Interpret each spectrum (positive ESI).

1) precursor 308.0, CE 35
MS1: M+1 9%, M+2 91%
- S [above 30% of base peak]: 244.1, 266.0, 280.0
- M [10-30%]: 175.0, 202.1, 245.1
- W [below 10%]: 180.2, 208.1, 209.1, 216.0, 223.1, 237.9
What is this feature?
Likely inorganic or metal-containing ion. This scan alone may not settle the call. Elutes at 0.4 min.

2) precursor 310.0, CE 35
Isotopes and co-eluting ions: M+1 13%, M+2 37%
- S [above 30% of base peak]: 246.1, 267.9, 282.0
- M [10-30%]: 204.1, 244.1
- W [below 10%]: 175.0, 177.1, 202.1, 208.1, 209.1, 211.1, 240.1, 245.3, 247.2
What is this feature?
Likely inorganic or metal-containing ion. This scan alone may not settle the call. Elutes at 0.4 min.

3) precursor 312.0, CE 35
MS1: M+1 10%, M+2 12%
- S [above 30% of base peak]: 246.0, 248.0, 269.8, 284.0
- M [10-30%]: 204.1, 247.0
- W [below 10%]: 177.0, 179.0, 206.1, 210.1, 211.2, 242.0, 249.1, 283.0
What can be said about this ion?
Likely inorganic or metal-containing ion. This scan alone may not settle the call. Elutes at 0.4 min.

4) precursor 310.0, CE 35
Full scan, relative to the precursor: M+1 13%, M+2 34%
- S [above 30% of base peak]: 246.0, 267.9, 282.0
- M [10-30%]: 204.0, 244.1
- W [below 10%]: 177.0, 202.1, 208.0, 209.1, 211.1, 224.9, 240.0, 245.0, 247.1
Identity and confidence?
Likely inorganic or metal-containing ion. This scan alone may not settle the call. Elutes at 0.4 min.

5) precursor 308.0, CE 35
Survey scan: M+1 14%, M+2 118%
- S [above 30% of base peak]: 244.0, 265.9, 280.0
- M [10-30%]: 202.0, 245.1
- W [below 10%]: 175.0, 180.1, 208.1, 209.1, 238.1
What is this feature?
Likely inorganic or metal-containing ion. This scan alone may not settle the call. Elutes at 0.4 min.

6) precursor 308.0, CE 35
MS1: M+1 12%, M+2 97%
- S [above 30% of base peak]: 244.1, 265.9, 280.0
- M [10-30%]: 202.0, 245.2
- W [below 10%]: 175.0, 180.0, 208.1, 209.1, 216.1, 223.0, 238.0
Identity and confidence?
Likely inorganic or metal-containing ion. This scan alone may not settle the call. Elutes at 0.4 min.

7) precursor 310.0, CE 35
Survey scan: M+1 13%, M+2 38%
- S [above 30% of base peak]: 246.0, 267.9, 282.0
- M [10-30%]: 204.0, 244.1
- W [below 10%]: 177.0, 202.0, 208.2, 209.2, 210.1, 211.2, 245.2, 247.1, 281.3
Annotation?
Likely inorganic or metal-containing ion. This scan alone may not settle the call. Elutes at 0.4 min.

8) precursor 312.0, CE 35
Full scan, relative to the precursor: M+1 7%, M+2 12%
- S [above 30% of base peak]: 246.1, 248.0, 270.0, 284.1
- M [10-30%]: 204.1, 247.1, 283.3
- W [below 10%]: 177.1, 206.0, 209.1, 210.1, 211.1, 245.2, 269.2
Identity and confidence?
Likely inorganic or metal-containing ion. This scan alone may not settle the call. Elutes at 0.4 min.

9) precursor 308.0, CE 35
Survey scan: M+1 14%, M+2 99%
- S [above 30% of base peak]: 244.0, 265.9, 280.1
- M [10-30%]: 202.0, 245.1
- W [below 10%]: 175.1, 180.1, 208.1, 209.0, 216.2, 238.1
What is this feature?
Likely inorganic or metal-containing ion. This scan alone may not settle the call. Elutes at 0.5 min.

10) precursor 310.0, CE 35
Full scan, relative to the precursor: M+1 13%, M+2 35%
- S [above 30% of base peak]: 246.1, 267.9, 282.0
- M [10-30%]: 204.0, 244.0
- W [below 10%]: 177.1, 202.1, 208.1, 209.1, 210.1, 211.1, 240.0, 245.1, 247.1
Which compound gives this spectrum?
Likely inorganic or metal-containing ion. This scan alone may not settle the call. Elutes at 0.5 min.

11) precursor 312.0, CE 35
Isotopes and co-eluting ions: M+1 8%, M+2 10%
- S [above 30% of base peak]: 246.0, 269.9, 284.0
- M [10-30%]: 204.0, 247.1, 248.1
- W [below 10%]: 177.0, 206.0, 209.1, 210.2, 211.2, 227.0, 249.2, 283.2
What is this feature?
Likely inorganic or metal-containing ion. This scan alone may not settle the call. Elutes at 0.5 min.

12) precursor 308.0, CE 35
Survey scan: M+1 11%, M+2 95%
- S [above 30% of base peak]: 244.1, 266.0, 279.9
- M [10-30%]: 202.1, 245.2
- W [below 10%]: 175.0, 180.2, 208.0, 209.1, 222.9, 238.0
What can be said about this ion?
Likely inorganic or metal-containing ion. This scan alone may not settle the call. Elutes at 0.5 min.

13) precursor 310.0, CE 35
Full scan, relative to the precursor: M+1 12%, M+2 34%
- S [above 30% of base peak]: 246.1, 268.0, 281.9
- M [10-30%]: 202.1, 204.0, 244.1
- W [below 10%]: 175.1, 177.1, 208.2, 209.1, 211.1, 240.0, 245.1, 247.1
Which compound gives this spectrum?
Likely inorganic or metal-containing ion. This scan alone may not settle the call. Elutes at 0.5 min.

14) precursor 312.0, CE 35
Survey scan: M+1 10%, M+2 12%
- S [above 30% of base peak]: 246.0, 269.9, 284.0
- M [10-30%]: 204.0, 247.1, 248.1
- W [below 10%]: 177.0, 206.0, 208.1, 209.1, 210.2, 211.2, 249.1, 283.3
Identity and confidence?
Likely inorganic or metal-containing ion. This scan alone may not settle the call. Elutes at 0.5 min.

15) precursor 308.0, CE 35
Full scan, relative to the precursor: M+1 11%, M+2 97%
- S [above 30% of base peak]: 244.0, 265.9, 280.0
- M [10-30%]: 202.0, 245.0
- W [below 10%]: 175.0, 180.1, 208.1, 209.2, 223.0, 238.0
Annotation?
Likely inorganic or metal-containing ion. This scan alone may not settle the call. Elutes at 0.5 min.

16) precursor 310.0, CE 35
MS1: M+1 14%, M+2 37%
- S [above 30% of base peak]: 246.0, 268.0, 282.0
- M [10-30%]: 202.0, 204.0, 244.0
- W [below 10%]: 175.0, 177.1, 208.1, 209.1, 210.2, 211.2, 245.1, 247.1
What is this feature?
Likely inorganic or metal-containing ion. This scan alone may not settle the call. Elutes at 0.5 min.

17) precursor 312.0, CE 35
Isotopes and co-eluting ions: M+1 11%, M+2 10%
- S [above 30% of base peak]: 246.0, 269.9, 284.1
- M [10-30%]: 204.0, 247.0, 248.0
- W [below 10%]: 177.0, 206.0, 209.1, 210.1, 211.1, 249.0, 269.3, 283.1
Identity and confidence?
Likely inorganic or metal-containing ion. This scan alone may not settle the call. Elutes at 0.5 min.

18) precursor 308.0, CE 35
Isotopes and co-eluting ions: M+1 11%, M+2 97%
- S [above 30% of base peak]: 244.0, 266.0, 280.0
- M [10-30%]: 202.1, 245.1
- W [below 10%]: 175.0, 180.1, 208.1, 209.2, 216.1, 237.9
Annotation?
Likely inorganic or metal-containing ion. This scan alone may not settle the call. Elutes at 0.5 min.

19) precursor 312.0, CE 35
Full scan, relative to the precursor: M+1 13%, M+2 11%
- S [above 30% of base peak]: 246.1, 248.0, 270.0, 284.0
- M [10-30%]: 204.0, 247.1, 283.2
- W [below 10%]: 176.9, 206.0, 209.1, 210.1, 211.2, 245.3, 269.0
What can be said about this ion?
Likely inorganic or metal-containing ion. This scan alone may not settle the call. Elutes at 0.5 min.

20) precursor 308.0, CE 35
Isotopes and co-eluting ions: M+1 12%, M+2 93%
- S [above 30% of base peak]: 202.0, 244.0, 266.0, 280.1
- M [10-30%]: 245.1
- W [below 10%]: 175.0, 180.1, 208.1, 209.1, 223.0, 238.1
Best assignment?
Likely inorganic or metal-containing ion. This scan alone may not settle the call. Elutes at 0.6 min.

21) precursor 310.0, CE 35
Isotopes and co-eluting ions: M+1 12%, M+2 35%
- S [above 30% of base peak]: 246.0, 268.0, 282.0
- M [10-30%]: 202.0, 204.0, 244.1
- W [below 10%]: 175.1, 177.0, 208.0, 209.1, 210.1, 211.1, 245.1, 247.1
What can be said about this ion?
Likely inorganic or metal-containing ion. This scan alone may not settle the call. Elutes at 0.6 min.

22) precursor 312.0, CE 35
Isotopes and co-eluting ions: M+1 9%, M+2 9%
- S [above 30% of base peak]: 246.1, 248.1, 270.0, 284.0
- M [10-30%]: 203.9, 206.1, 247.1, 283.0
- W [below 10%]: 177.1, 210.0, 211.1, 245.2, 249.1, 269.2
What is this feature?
Likely inorganic or metal-containing ion. This scan alone may not settle the call. Elutes at 0.6 min.

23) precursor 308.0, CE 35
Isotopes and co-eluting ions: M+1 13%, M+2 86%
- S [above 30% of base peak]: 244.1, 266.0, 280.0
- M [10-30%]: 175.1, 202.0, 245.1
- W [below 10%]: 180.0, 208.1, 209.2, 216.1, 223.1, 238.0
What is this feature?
Likely inorganic or metal-containing ion. This scan alone may not settle the call. Elutes at 0.6 min.

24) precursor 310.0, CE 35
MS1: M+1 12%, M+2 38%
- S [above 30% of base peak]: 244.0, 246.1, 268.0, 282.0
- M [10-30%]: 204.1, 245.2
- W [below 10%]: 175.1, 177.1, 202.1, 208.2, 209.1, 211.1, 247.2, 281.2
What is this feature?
Likely inorganic or metal-containing ion. This scan alone may not settle the call. Elutes at 0.6 min.

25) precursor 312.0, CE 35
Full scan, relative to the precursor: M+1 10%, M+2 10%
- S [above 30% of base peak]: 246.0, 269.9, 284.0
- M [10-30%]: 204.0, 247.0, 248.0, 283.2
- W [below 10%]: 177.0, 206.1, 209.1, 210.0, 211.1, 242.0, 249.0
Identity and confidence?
Likely inorganic or metal-containing ion. This scan alone may not settle the call. Elutes at 0.6 min.

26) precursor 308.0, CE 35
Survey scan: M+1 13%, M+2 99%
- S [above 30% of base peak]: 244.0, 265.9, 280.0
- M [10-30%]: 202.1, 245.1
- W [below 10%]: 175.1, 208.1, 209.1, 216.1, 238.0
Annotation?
Likely inorganic or metal-containing ion. This scan alone may not settle the call. Elutes at 0.6 min.

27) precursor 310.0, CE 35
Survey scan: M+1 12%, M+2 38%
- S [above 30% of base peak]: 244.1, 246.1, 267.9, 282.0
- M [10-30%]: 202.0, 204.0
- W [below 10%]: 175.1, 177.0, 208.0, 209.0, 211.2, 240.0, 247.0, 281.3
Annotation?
Likely inorganic or metal-containing ion. This scan alone may not settle the call. Elutes at 0.6 min.

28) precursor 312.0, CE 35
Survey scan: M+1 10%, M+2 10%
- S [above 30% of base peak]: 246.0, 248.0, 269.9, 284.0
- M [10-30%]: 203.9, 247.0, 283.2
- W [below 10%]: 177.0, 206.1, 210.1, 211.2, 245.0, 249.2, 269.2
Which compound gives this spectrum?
Likely inorganic or metal-containing ion. This scan alone may not settle the call. Elutes at 0.6 min.

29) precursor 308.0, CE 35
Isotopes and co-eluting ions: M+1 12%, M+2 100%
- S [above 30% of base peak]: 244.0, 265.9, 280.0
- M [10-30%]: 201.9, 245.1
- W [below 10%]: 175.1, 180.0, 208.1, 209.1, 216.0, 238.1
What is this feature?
Likely inorganic or metal-containing ion. This scan alone may not settle the call. Elutes at 0.7 min.

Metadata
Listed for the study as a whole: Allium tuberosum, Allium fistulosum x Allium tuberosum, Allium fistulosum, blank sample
MS platform: LTQ-FT (Thermo Fisher Scientific)
This injection: tissue: leaf; organism: Allium tuberosum; cultivar: Kinumidori
Dataset: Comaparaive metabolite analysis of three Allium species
